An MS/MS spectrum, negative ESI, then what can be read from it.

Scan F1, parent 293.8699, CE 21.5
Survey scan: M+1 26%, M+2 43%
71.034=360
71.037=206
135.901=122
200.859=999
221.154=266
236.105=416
Likely inorganic or metal-containing ion. This scan alone may not settle the call. (p = 0.78). It comes off at 40.4 min.

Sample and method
Source: Solanum lycopersicum
Instrument: Thermo Q Exactive Plus Orbitrap
Extract: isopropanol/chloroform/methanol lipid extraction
Strain: Moneymaker
Treatment: control (no waterlogging)
Material: roots
Method: C30 reversed phase, negative mode
Run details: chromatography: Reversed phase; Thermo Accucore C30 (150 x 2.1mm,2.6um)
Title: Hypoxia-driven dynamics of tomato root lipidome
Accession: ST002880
